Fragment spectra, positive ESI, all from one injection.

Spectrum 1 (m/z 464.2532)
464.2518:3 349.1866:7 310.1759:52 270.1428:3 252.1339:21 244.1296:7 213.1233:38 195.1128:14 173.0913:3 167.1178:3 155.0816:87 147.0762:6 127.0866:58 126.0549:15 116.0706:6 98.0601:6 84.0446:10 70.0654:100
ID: Likely NCC(=O)N1CCCC1C(=O)N1CCCC1C(=O)N1CCCC1C(=O)N1CCCC1C(=O)O or a close isomer (C22H33N5O6, [M+H]+). Class: Polypeptides. tR 0.6 min.
Assigned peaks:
  70.0654 = C4H8N+
  84.0446 = C4H6NO+
  98.0601 = C5H8NO+
  116.0706 = C5H10NO2+
  126.0549 = C6H8NO2+
  127.0866 = C6H11N2O+
  147.0762 = C5H11N2O3+
  155.0816 = C7H11N2O2+
  195.1128 = C10H15N2O2+
  213.1233 = C10H17N2O3+
  244.1296 = C10H18N3O4+
  252.1339 = C12H18N3O3+
  310.1759 = C15H24N3O4+ (loss of C7H10N2O2)
  349.1866 = C17H25N4O4+ (loss of C5H9NO2)
  464.2518 = precursor
Ranked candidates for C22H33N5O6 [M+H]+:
  NCC(=O)N1CCCC1C(=O)N1CCCC1C(=O)N1CCCC1C(=O)N1CCCC1C(=O)O, p=75%
  other, p=25%

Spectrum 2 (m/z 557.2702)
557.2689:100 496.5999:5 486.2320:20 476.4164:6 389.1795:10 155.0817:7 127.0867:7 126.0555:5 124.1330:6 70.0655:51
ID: Ion formula probably C25H38N6NaO7+. This ion alone may not settle the call. tR 0.7 min.
Assigned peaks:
  70.0655 = C4H8N+
  126.0555 = C6H8NO2+
  127.0867 = C6H11N2O+
  155.0817 = C7H11N2O2+
  486.2320 = C22H33N5NaO6+ (loss of C3H5NO)
  557.2689 = precursor

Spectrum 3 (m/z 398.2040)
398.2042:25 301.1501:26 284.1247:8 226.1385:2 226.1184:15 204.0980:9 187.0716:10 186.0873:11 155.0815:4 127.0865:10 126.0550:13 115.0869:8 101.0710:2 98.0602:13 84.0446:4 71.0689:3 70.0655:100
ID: Ion formula probably C17H28N5O6+. tR 0.8 min.
Assigned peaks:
  70.0655 = C4H8N+
  98.0602 = C5H8NO+
  115.0869 = C5H11N2O+
  126.0550 = C6H8NO2+
  127.0865 = C6H11N2O+
  186.0873 = C7H12N3O3+
  187.0716 = C7H11N2O4+
  204.0980 = C7H14N3O4+ (loss of C10H14N2O2)
  226.1184 = C10H16N3O3+ (loss of C7H12N2O3)
  284.1247 = C12H18N3O5+ (loss of C5H10N2O)
  301.1501 = C12H21N4O5+ (loss of C5H7NO)
  398.2042 = precursor

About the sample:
Organism or sample type: Homo sapiens
Acquired on: Q Exactive
Study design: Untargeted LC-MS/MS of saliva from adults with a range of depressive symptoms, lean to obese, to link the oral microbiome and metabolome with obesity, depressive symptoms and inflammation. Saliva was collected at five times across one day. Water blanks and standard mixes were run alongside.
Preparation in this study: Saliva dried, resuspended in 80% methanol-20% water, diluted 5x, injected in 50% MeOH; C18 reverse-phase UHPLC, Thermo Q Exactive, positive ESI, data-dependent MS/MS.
Time: 16:00 h
Material: saliva
Extract: 80% methanol
Data set: SEED - Saliva Dataset
